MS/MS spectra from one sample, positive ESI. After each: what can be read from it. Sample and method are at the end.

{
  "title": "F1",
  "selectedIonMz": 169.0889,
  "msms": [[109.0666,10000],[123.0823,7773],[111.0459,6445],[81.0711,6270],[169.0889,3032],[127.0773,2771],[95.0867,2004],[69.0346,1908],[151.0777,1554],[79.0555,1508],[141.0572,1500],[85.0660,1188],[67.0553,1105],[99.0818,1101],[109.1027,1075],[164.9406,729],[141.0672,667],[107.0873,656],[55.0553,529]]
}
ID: Losses from the precursor: H2O to 151.0777, C2H2O to 127.0773, CH2O2 to 123.0823, C2H4O2 to 109.0666. RT = 241 s

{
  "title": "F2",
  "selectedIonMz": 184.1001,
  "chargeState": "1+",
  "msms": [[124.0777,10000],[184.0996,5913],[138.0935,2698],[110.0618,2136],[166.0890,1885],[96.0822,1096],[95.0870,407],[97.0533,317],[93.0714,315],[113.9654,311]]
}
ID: Losses from the precursor: H2O to 166.0890, CH2O2 to 138.0935, C2H4O2 to 124.0777. RT = 243 s

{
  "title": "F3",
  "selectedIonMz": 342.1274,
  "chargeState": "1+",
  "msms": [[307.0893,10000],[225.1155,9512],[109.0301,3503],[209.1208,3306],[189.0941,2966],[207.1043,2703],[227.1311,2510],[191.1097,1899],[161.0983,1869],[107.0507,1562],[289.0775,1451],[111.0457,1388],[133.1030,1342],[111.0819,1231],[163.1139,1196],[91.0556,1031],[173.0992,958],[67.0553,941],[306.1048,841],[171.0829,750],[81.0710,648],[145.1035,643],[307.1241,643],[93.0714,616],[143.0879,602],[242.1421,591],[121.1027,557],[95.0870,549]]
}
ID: Tentative formulas, best first: C18H20N3O2S+, score 0.78. If right, neutral C18H19N3O2S, [M+H]+. Under C18H20N3O2S+: fragments: 307.0893 C18H15N2OS+, 306.1048 C18H16N3S+, 289.0775 C18H13N2S+, 171.0829 C9H15OS+, 143.0879 C8H15S+. Losses from the precursor: H2O + NH3 to 307.0893. RT = 243 s

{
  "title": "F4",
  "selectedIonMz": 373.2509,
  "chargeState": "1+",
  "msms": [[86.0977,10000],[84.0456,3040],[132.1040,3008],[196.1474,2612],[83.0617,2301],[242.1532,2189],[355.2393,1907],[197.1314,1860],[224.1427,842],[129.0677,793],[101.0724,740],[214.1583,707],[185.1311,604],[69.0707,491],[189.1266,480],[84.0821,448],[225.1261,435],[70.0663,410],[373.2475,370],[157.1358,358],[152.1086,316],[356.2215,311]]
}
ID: Ion formula probably C22H33N2O3+. RT = 244 s

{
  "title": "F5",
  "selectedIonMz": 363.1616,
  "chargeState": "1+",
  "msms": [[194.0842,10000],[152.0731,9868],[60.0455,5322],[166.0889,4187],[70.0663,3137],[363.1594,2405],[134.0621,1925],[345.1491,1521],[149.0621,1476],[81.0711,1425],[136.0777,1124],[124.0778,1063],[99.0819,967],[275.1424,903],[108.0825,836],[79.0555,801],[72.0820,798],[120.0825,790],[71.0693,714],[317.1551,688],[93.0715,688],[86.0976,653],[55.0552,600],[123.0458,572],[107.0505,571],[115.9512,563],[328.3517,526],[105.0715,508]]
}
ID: Losses from the precursor: H2O to 345.1491. Low-mass fragments fit 55.0552 C4H7+. RT = 245 s

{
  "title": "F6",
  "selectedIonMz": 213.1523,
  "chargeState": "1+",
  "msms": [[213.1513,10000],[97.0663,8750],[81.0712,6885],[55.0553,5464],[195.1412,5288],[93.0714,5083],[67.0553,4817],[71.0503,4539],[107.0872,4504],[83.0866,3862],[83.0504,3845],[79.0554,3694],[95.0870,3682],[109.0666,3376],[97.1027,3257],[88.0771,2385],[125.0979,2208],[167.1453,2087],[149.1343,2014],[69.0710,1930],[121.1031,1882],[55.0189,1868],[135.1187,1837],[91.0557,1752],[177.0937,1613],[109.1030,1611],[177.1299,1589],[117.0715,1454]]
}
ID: Losses from the precursor: H2O to 195.1412, 2 H2O to 177.1299. RT = 247 s

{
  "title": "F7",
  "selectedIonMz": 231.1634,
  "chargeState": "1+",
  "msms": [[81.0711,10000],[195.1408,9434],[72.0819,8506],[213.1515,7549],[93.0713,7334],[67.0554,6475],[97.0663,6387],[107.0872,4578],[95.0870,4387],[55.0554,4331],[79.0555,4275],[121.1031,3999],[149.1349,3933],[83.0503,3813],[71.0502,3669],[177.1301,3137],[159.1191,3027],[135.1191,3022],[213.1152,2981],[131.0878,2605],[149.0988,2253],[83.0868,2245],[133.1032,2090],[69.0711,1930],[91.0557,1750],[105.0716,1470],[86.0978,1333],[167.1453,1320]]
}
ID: Losses from the precursor: H2O to 213.1515, 2 H2O to 195.1408. RT = 250 s

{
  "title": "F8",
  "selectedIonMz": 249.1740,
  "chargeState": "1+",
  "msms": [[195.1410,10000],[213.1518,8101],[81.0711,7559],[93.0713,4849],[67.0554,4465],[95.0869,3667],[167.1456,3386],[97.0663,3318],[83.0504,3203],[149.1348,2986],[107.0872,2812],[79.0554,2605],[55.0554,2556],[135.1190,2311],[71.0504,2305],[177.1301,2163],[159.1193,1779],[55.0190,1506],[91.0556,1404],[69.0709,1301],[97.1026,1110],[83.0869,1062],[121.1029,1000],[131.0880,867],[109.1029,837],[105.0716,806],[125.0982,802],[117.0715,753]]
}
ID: Losses from the precursor: 2 H2O to 213.1518, 3 H2O to 195.1410. RT = 250 s

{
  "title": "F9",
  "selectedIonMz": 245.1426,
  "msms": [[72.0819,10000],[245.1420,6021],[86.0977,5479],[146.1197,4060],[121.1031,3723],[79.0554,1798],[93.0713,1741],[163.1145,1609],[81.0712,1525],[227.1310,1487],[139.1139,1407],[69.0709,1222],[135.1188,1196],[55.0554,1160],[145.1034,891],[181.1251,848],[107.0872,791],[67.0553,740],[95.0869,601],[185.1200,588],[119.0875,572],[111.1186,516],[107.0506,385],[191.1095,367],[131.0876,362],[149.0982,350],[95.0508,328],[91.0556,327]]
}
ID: Losses from the precursor: H2O to 227.1310. Low-mass fragments fit 69.0709 C5H9+. RT = 252 s

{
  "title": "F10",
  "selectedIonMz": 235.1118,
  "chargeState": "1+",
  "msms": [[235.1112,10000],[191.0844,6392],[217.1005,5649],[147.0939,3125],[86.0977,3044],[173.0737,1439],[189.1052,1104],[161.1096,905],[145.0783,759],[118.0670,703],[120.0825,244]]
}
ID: Tentative formulas, best first: C9H19N2O3S+, score 0.27. Losses from the precursor: H2O to 217.1005, CH2O2 to 189.1052. RT = 256 s

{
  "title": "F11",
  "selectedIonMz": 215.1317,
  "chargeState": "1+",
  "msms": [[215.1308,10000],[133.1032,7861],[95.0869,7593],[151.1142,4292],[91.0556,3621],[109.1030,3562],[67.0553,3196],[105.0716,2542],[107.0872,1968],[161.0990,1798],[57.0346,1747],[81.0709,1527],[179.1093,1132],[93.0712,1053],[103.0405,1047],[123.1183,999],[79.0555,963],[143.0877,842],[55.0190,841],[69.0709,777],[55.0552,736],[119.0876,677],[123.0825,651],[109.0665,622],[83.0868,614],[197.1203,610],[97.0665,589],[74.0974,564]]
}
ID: Losses from the precursor: 2 H2O to 179.1093, 3 H2O to 161.0990. Low-mass fragments fit 74.0974 C4H12N+, 69.0709 C5H9+, 55.0552 C4H7+. RT = 259 s

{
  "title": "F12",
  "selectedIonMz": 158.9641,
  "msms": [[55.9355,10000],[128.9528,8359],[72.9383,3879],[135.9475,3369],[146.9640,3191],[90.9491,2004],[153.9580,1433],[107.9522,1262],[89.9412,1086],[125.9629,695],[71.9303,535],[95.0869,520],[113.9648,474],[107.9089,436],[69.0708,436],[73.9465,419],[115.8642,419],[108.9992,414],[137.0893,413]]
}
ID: Reads as inorganic or metal-containing ion. Confidence 0.80. RT = 259 s

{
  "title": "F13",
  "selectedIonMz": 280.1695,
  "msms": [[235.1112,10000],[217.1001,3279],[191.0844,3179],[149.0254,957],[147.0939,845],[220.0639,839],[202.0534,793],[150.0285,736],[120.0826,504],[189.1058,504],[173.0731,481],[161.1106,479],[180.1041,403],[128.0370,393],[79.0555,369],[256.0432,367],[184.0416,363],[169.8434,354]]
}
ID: Tentative formulas, best first: C19H22NO+, score 0.95. If right, neutral C19H21NO, [M+H]+. Under C19H22NO+: assigned ions: 235.1112 C17H15O+, 217.1001 C17H13+, 191.0844 C15H11+. Losses from the precursor: C2H7N to 235.1112. RT = 260 s

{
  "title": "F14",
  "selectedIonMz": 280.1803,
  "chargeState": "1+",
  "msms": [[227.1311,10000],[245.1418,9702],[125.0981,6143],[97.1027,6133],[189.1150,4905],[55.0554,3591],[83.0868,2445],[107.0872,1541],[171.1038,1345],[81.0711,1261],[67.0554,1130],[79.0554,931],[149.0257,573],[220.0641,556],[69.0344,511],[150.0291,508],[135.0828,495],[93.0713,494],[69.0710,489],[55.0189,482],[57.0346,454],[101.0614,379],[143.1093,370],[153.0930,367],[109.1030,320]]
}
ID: Losses from the precursor: H2O + NH3 to 245.1418. Low-mass fragments fit 69.0344 C4H5O+. RT = 267 s

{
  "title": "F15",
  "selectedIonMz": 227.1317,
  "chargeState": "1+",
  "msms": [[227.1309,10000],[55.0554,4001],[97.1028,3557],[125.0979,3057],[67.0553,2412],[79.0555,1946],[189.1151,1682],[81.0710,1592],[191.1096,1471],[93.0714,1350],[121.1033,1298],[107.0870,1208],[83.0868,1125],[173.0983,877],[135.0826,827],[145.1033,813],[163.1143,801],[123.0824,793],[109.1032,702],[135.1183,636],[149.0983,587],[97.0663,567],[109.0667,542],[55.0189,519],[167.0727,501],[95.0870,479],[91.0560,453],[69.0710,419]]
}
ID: Losses from the precursor: 2 H2O to 191.1096, CH2O2 + H2O to 163.1143. RT = 267 s

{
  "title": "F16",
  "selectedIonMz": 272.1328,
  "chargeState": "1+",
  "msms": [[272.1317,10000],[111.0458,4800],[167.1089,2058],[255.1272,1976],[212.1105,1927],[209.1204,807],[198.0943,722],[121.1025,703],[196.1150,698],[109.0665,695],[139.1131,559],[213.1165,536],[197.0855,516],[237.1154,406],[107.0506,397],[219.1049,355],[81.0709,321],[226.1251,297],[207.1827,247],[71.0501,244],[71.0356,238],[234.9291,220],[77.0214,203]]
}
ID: Losses from the precursor: C2H4O2 to 212.1105. Low-mass fragments fit 71.0501 C4H7O+. RT = 268 s

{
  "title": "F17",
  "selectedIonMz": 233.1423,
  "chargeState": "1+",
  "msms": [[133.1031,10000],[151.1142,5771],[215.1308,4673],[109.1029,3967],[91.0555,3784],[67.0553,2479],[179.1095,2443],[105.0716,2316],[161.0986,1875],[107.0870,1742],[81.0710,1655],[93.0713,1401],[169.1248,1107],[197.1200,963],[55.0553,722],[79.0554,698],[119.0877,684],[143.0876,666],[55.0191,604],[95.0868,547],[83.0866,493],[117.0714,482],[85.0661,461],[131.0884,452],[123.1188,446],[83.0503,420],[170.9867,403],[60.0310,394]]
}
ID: Losses from the precursor: H2O to 215.1308, 3 H2O to 179.1095. RT = 270 s

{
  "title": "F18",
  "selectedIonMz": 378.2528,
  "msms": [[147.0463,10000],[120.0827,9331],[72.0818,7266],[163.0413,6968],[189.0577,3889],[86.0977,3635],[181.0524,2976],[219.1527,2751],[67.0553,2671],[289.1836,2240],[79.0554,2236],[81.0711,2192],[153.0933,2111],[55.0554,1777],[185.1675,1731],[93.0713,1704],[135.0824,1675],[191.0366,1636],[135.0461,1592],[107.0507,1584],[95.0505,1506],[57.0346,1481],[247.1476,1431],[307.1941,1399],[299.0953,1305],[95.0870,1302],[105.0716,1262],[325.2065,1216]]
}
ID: Not annotated. RT = 271 s

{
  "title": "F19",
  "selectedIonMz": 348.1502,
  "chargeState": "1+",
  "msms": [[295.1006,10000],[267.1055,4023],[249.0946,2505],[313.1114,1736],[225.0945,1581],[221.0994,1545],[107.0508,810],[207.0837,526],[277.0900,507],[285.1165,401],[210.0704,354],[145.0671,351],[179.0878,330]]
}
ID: Losses from the precursor: H2O + NH3 to 313.1114. RT = 272 s

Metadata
Species: Mus musculus
Acquired on: Q Exactive
Dataset: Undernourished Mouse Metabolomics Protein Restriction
